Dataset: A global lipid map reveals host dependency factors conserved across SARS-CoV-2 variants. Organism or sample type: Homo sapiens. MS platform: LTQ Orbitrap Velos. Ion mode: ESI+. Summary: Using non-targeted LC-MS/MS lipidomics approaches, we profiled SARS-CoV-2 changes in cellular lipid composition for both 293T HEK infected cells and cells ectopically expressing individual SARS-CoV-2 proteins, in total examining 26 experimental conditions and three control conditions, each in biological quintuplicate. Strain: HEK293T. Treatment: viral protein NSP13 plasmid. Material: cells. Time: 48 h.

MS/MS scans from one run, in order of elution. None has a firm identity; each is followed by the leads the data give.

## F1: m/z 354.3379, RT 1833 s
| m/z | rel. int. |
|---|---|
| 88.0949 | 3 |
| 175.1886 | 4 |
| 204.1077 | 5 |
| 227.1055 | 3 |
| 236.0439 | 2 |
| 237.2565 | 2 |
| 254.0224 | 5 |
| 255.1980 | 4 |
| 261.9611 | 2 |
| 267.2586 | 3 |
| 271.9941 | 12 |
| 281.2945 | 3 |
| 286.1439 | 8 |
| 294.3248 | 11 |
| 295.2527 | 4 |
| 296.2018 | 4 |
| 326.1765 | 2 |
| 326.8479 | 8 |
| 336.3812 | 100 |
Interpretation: Ion formula probably C22H44NO2+. Some main peaks are unassigned, so the spectrum may be mixed.

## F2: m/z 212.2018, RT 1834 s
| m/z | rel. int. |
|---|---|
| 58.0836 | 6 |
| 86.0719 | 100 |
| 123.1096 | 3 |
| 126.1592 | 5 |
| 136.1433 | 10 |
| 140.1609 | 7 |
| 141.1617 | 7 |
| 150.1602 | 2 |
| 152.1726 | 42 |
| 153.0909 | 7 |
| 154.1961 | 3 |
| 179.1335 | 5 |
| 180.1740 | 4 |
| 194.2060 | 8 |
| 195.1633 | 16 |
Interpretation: Ion formula probably C13H26NO+. This scan alone may not settle the call.

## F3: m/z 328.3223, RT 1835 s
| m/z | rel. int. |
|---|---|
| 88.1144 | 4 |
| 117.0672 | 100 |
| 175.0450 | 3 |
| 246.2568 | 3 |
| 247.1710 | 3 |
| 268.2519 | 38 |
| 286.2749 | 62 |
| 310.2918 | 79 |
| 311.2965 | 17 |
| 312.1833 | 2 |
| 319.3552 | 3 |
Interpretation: The ion is C20H42NO2+. Some main peaks are unassigned, so the spectrum may be mixed.

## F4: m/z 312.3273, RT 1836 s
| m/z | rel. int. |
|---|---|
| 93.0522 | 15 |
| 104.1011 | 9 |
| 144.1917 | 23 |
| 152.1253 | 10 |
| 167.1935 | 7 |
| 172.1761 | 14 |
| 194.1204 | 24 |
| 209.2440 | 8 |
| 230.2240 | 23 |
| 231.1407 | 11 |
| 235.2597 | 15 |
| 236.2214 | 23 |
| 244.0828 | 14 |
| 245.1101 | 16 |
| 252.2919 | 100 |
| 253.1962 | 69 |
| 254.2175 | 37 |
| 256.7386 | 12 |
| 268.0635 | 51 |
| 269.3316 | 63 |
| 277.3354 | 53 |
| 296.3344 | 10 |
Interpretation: Ion formula probably C20H42NO+. This scan alone may not settle the call. Some main peaks are unassigned, so the spectrum may be mixed.

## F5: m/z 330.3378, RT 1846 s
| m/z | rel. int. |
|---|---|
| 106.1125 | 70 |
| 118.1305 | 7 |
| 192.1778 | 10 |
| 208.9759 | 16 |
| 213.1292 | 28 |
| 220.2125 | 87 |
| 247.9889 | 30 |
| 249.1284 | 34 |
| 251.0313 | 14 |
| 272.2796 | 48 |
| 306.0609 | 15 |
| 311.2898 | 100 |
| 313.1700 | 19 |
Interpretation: Ion formula probably C20H44NO2+. Some main peaks are unassigned, so the spectrum may be mixed.

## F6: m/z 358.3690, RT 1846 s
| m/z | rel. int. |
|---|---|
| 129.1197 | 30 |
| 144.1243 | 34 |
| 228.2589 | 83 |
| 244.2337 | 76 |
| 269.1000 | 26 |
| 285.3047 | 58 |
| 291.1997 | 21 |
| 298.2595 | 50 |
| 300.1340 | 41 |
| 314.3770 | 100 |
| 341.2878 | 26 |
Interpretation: Ion formula probably C22H48NO2+.

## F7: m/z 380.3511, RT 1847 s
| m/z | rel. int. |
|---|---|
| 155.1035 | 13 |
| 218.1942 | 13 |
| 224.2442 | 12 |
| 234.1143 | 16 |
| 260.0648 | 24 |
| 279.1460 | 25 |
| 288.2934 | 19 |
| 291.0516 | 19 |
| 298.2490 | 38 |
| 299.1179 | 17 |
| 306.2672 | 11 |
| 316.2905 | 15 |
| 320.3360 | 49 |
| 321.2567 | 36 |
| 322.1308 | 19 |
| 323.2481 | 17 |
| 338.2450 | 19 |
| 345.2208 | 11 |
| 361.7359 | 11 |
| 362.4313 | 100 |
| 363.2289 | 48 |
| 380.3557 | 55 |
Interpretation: Ion formula probably C22H47NNaO2+. This ion alone may not settle the call. Some main peaks are unassigned, so the spectrum may be mixed.

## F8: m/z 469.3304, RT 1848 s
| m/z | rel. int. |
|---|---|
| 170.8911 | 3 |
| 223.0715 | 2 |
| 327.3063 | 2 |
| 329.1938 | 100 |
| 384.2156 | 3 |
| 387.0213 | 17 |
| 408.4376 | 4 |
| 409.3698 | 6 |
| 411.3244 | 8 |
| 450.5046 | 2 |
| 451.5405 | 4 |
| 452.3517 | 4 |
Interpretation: Ion formula probably C28H46NaO4+. This scan alone may not settle the call. Some main peaks are unassigned, so the spectrum may be mixed.
